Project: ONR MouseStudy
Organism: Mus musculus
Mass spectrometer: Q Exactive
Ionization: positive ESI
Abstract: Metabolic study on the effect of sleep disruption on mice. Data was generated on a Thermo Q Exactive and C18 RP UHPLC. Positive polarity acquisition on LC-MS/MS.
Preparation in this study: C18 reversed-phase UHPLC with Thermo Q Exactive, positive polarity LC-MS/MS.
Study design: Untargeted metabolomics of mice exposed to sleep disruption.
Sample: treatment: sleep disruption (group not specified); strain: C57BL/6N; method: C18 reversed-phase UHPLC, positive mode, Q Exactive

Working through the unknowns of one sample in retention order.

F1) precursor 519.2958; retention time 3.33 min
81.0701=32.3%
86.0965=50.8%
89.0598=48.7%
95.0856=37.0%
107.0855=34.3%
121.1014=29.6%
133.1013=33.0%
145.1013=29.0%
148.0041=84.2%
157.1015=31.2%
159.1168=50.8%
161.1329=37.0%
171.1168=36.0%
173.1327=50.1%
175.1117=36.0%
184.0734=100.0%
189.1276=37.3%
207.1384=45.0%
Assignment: Fragments with one fitting formula: 173.1327 C13H17+, 171.1168 C13H15+, 161.1329 C12H17+, 159.1168 C12H15+, 157.1015 C12H13+, 145.1013 C11H13+, 133.1013 C10H13+, 121.1014 C9H13+, 107.0855 C8H11+, 95.0856 C7H11+, 89.0598 C4H9O2+, 86.0965 C5H12N+, 81.0701 C6H9+. Formula: undetermined. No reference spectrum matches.

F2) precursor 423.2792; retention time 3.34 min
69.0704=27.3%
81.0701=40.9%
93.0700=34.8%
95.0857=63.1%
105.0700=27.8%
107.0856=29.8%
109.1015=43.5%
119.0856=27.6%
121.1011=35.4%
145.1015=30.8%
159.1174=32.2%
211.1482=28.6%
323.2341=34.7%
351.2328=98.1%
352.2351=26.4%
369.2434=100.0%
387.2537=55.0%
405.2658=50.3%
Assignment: Fragments with one fitting formula: 159.1174 C12H15+, 145.1015 C11H13+, 121.1011 C9H13+, 119.0856 C9H11+, 109.1015 C8H13+, 107.0856 C8H11+, 105.0700 C8H9+, 95.0857 C7H11+, 93.0700 C7H9+, 81.0701 C6H9+, 69.0704 C5H9+. Formula: undetermined. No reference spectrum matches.

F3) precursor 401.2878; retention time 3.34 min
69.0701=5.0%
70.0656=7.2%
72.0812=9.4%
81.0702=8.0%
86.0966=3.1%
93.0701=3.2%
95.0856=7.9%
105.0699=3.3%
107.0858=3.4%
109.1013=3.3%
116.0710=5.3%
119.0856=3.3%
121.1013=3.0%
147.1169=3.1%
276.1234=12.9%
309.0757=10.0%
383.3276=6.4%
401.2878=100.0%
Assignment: Fragments with one fitting formula: 147.1169 C11H15+, 121.1013 C9H13+, 119.0856 C9H11+, 116.0710 C5H10NO2+, 109.1013 C8H13+, 107.0858 C8H11+, 105.0699 C8H9+, 95.0856 C7H11+, 93.0701 C7H9+, 86.0966 C5H12N+, 81.0702 C6H9+, 72.0812 C4H10N+, 70.0656 C4H8N+, 69.0701 C5H9+. Formula: undetermined. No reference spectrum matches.

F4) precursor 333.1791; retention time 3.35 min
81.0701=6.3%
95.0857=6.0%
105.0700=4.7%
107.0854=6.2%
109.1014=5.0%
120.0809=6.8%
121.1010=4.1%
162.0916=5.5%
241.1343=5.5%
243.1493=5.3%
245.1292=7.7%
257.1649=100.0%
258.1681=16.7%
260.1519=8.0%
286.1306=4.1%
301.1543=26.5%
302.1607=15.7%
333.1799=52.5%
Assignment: Ion formula probably C18H25N2O4+. This scan alone may not settle the call. (p = 0.73).
Peaks: m/z 333.1799 C18H25N2O4+ (precursor) | m/z 302.1607 C17H22N2O3+• | m/z 301.1543 C17H21N2O3+ | m/z 257.1649 C16H21N2O+ | m/z 245.1292 C14H17N2O2+ | m/z 243.1493 C15H19N2O+ | m/z 241.1343 C15H17N2O+ | m/z 162.0916 C10H12NO+ | m/z 121.1010 C9H13+ | m/z 120.0809 C8H10N+ | m/z 109.1014 C8H13+ | m/z 107.0854 C8H11+ | m/z 105.0700 C8H9+ | m/z 95.0857 C7H11+ | m/z 81.0701 C6H9+

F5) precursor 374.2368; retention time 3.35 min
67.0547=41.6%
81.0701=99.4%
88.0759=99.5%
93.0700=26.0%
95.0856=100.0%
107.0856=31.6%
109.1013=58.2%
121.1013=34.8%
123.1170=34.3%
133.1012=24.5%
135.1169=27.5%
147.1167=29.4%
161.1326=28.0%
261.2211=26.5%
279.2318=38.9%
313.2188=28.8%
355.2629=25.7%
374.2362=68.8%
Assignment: Fragments with one fitting formula: 161.1326 C12H17+, 147.1167 C11H15+, 135.1169 C10H15+, 133.1012 C10H13+, 123.1170 C9H15+, 121.1013 C9H13+, 109.1013 C8H13+, 107.0856 C8H11+, 95.0856 C7H11+, 93.0700 C7H9+, 88.0759 C4H10NO+, 81.0701 C6H9+, 67.0547 C5H7+. Formula candidates: C19H36NO4S+ (96% of fragment height). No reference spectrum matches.

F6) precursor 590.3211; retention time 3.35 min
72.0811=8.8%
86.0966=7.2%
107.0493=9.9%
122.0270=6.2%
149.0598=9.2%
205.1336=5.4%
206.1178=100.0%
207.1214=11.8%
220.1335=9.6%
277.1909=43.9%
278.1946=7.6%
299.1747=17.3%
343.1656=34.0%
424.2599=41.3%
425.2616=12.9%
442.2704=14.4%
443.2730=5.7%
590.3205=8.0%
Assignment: Ion formula probably C30H50NNaO7P+. The call may need more than this one scan. (p = 0.51).
Peaks: m/z 590.3205 C30H50NNaO7P+ (precursor) | m/z 299.1747 C14H29NaO3P+ | m/z 220.1335 C13H18NO2+ | m/z 206.1178 C12H16NO2+ | m/z 149.0598 C9H9O2+ | m/z 107.0493 C7H7O+ | m/z 86.0966 C5H12N+ | m/z 72.0811 C4H10N+

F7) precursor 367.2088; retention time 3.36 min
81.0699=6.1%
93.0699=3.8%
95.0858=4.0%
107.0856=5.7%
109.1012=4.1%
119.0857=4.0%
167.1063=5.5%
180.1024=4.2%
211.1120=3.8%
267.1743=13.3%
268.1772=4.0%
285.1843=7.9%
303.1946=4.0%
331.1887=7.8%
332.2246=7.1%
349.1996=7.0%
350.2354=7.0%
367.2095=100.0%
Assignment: Precursor loses H2O to 349.1996, 2 H2O to 331.1887, CH2O2 + H2O to 303.1946. Fragments with one fitting formula: 119.0857 C9H11+, 109.1012 C8H13+, 107.0856 C8H11+, 95.0858 C7H11+, 93.0699 C7H9+, 81.0699 C6H9+. Formula: undetermined. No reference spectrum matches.

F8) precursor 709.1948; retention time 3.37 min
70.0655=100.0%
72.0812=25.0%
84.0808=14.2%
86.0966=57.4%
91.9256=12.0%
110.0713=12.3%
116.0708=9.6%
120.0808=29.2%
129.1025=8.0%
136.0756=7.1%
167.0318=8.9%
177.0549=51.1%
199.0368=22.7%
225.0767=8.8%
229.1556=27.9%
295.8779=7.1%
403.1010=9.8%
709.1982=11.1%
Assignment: Fragments with one fitting formula: 129.1025 C6H13N2O+, 120.0808 C8H10N+, 116.0708 C5H10NO2+, 86.0966 C5H12N+, 84.0808 C5H10N+, 72.0812 C4H10N+, 70.0655 C4H8N+. Formula: undetermined. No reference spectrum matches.

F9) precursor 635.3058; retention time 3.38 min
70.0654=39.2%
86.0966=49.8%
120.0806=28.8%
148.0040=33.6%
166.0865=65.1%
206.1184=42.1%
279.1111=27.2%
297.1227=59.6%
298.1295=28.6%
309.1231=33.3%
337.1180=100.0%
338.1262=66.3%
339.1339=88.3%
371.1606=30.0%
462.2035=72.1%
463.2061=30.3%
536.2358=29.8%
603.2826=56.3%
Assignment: Likely formula C34H42N4O8 ([M+H]+, ion C34H43N4O8+). (p = 0.90).
Ranked candidates for C34H42N4O8 [M+H]+: CCC1=C(C)C(Cc2[nH]c(C3c4[nH]c(CC5NC(=O)C(C)=C5CCO)c(C)c4C(=O)C3C(=O)OC)c(CCC(=O)O)c2C)NC1=O (in silico): 0.12 | other: 0.88
Peaks: m/z 603.2826 C33H39N4O7+ | m/z 462.2035 C26H28N3O5+ | m/z 371.1606 C20H23N2O5+ | m/z 339.1339 C19H19N2O4+ | m/z 338.1262 C19H18N2O4+• | m/z 337.1180 C19H17N2O4+ | m/z 309.1231 C18H17N2O3+ | m/z 298.1295 C14H20NO6+ | m/z 297.1227 C17H17N2O3+ | m/z 279.1111 C17H15N2O2+ | m/z 206.1184 C12H16NO2+ | m/z 166.0865 C9H12NO2+ | m/z 120.0806 C8H10N+ | m/z 86.0966 C5H12N+ | m/z 70.0654 C4H8N+

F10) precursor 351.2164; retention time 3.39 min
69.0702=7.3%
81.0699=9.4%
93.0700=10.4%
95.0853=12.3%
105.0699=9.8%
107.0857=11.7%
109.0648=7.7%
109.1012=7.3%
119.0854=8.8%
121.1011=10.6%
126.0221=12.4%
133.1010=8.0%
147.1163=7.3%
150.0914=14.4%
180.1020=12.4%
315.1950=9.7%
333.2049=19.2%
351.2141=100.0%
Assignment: Precursor loses H2O to 333.2049, 2 H2O to 315.1950. Fragments with one fitting formula: 147.1163 C11H15+, 133.1010 C10H13+, 121.1011 C9H13+, 119.0854 C9H11+, 109.1012 C8H13+, 107.0857 C8H11+, 105.0699 C8H9+, 95.0853 C7H11+, 93.0700 C7H9+, 81.0699 C6H9+, 69.0702 C5H9+. Formula: undetermined. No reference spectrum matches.

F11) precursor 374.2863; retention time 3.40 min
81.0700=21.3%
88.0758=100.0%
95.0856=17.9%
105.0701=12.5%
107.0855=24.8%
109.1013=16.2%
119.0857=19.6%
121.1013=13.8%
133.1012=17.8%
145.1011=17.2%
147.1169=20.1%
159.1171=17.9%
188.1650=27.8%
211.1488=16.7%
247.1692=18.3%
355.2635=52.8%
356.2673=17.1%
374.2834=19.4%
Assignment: Fragments with one fitting formula: 159.1171 C12H15+, 147.1169 C11H15+, 145.1011 C11H13+, 133.1012 C10H13+, 121.1013 C9H13+, 119.0857 C9H11+, 109.1013 C8H13+, 107.0855 C8H11+, 105.0701 C8H9+, 95.0856 C7H11+, 88.0758 C4H10NO+, 81.0700 C6H9+. Formula: undetermined. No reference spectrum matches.

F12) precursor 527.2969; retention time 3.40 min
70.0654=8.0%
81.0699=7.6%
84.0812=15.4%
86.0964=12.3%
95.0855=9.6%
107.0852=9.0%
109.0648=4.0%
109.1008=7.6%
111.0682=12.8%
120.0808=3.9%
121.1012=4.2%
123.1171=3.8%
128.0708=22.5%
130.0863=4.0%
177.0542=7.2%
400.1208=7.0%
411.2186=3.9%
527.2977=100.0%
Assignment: Fragments with one fitting formula: 123.1171 C9H15+, 121.1012 C9H13+, 120.0808 C8H10N+, 109.1008 C8H13+, 107.0852 C8H11+, 95.0855 C7H11+, 86.0964 C5H12N+, 84.0812 C5H10N+, 81.0699 C6H9+, 70.0654 C4H8N+. Formula: undetermined. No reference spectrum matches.

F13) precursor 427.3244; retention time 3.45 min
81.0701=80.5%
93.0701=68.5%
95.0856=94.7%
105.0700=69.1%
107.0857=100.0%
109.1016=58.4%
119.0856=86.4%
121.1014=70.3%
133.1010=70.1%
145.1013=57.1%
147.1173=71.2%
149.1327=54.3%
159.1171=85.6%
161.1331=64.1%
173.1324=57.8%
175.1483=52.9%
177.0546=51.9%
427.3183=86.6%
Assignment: Ion formula probably C24H44NO5+. What was isolated is the M+1 isotope of that ion. (p = 0.64)

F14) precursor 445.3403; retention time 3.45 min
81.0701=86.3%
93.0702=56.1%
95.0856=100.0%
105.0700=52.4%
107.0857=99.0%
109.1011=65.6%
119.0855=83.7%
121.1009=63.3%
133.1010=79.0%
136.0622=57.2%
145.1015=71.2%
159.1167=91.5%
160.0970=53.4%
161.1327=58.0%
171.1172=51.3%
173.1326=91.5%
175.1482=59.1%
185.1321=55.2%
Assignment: Fragments with one fitting formula: 173.1326 C13H17+, 171.1172 C13H15+, 161.1327 C12H17+, 159.1167 C12H15+, 145.1015 C11H13+, 133.1010 C10H13+, 121.1009 C9H13+, 119.0855 C9H11+, 109.1011 C8H13+, 107.0857 C8H11+, 105.0700 C8H9+, 95.0856 C7H11+, 93.0702 C7H9+, 81.0701 C6H9+. Formula candidates: C27H45N2O3+ (100% of fragment height). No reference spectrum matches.

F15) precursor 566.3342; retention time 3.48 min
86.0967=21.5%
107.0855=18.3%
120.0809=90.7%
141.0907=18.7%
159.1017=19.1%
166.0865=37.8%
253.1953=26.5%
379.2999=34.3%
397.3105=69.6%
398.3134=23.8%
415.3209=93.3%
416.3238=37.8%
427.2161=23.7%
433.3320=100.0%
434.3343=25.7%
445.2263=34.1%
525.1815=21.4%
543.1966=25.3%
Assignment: Ion formula probably C27H52NO9S+. Class: Steroids and steroid derivatives. (p = 0.81).
Peaks: m/z 433.3320 C24H49O4S+ | m/z 253.1953 C19H25+ | m/z 166.0865 C9H12NO2+ | m/z 159.1017 C8H15O3+ | m/z 141.0907 C8H13O2+ | m/z 107.0855 C8H11+

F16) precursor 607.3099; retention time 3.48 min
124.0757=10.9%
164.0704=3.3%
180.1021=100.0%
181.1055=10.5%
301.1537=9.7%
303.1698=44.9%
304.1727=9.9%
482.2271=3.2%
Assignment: Likely formula C33H42N4O7 ([M+H]+, ion C33H43N4O7+). Class: Tetrapyrroles and derivatives. (p = 0.89).
Peaks: m/z 303.1698 C17H23N2O3+ | m/z 301.1537 C17H21N2O3+ | m/z 180.1021 C10H14NO2+ | m/z 124.0757 C7H10NO+

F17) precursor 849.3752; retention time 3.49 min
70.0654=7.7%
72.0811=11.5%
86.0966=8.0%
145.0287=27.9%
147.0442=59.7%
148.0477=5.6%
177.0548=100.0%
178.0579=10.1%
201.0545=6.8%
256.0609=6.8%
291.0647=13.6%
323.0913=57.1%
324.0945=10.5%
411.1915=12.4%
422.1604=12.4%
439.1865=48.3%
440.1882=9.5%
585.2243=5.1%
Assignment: Fragments with one fitting formula: 86.0966 C5H12N+, 72.0811 C4H10N+, 70.0654 C4H8N+. Formula: undetermined. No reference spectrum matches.

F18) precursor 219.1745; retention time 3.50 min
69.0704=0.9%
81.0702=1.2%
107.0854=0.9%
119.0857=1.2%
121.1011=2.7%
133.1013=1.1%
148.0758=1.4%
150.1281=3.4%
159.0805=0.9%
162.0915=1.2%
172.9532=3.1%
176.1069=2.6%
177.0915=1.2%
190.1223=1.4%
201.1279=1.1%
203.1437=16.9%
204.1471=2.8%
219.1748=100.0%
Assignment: Composition C15H23O+; not identified further. This scan alone may not settle the call. (p = 0.92).
Peaks: m/z 219.1748 C15H23O+ (precursor) | m/z 203.1437 C14H19O+ | m/z 133.1013 C10H13+ | m/z 121.1011 C9H13+ | m/z 119.0857 C9H11+ | m/z 107.0854 C8H11+ | m/z 81.0702 C6H9+ | m/z 69.0704 C5H9+

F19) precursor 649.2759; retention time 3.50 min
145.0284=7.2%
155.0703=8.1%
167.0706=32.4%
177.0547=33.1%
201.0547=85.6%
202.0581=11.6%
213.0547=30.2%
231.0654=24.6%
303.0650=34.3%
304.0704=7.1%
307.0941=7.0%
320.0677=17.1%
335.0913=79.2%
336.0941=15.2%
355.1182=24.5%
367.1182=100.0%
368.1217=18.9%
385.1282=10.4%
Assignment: Likely formula C35H40N2O10 ([M+H]+, ion C35H41N2O10+). (p = 0.85).
Ranked candidates for C35H40N2O10 [M+H]+: COc1cc(C=CC(=O)NCCCCNC(=O)C=Cc2cc(OC)c3c(c2)C(CO)C(c2cc(OC)c(O)c(OC)c2)O3)ccc1O (in silico): 0.10 | other: 0.90
Peaks: m/z 385.1282 C21H21O7+ | m/z 367.1182 C21H19O6+ | m/z 355.1182 C20H19O6+ | m/z 335.0913 C20H15O5+ | m/z 320.0677 C19H12O5+• | m/z 307.0941 C14H15N2O6+ | m/z 303.0650 C19H11O4+ | m/z 231.0654 C13H11O4+ | m/z 213.0547 C13H9O3+ | m/z 201.0547 C12H9O3+ | m/z 177.0547 C10H9O3+ | m/z 167.0706 C9H11O3+ | m/z 155.0703 C8H11O3+ | m/z 145.0284 C9H5O2+

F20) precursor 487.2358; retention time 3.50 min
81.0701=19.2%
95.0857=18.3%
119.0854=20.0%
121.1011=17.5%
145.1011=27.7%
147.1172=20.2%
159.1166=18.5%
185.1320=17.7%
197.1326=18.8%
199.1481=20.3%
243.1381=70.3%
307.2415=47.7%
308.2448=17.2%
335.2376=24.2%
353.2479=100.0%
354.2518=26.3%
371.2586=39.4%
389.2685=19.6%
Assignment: Likely formula C24H38O8S ([M+H]+, ion C24H39O8S+). Class: Steroids and steroid derivatives. (p = 0.93).
Peaks: m/z 389.2685 C24H37O4+ | m/z 307.2415 C23H31+ | m/z 243.1381 C16H19O2+ | m/z 199.1481 C15H19+ | m/z 197.1326 C15H17+ | m/z 185.1320 C14H17+ | m/z 159.1166 C12H15+ | m/z 147.1172 C11H15+ | m/z 145.1011 C11H13+ | m/z 121.1011 C9H13+ | m/z 119.0854 C9H11+ | m/z 95.0857 C7H11+ | m/z 81.0701 C6H9+

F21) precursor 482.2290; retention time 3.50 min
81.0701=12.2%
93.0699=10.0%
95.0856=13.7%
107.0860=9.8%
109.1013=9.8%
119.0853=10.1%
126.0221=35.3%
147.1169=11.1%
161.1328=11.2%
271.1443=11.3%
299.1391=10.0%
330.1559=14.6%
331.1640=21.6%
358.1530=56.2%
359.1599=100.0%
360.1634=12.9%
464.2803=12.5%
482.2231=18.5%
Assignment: Likely formula C26H31N3O6 ([M+H]+, ion C26H32N3O6+). This scan alone may not settle the call. (p = 0.72).
Peaks: m/z 482.2231 C26H32N3O6+ (precursor) | m/z 359.1599 C19H23N2O5+ | m/z 358.1530 C19H22N2O5+• | m/z 331.1640 C18H23N2O4+ | m/z 330.1559 C18H22N2O4+• | m/z 299.1391 C17H19N2O3+ | m/z 271.1443 C16H19N2O2+ | m/z 161.1328 C12H17+ | m/z 147.1169 C11H15+ | m/z 119.0853 C9H11+ | m/z 109.1013 C8H13+ | m/z 107.0860 C8H11+ | m/z 95.0856 C7H11+ | m/z 93.0699 C7H9+ | m/z 81.0701 C6H9+

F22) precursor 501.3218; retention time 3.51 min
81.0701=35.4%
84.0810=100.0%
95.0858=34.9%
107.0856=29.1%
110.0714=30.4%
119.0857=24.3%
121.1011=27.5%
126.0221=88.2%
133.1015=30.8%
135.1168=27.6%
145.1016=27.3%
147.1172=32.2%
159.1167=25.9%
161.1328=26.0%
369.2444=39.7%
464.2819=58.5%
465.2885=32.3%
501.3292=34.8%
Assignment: Fragments with one fitting formula: 161.1328 C12H17+, 159.1167 C12H15+, 147.1172 C11H15+, 145.1016 C11H13+, 135.1168 C10H15+, 133.1015 C10H13+, 121.1011 C9H13+, 119.0857 C9H11+, 107.0856 C8H11+, 95.0858 C7H11+, 84.0810 C5H10N+, 81.0701 C6H9+. Formula: undetermined. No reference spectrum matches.

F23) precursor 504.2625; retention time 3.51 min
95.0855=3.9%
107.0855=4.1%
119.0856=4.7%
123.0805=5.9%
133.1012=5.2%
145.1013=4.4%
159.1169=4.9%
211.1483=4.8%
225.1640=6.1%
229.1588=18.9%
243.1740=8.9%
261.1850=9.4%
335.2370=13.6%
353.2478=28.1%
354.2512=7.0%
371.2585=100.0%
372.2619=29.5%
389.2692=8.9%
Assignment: Composition C24H42NO8S+; not identified further.

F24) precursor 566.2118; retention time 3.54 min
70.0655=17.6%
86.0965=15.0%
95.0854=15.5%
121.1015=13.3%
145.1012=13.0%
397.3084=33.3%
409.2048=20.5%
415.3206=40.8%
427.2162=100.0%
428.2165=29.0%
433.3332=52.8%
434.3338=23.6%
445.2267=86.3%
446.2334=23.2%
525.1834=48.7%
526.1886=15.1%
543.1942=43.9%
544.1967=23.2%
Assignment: Fragments with one fitting formula: 145.1012 C11H13+, 121.1015 C9H13+, 95.0854 C7H11+, 86.0965 C5H12N+, 70.0655 C4H8N+. Formula: undetermined. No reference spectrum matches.

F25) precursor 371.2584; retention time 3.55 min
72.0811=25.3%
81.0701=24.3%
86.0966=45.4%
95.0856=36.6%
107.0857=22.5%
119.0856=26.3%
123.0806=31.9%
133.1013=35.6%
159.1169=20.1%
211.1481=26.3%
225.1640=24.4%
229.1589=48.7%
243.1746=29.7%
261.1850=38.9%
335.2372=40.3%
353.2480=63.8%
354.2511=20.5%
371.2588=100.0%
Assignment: Precursor loses H2O to 353.2480, 2 H2O to 335.2372. Fragments with one fitting formula: 159.1169 C12H15+, 133.1013 C10H13+, 119.0856 C9H11+, 107.0857 C8H11+, 95.0856 C7H11+, 86.0966 C5H12N+, 81.0701 C6H9+, 72.0811 C4H10N+. Formula: undetermined. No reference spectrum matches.
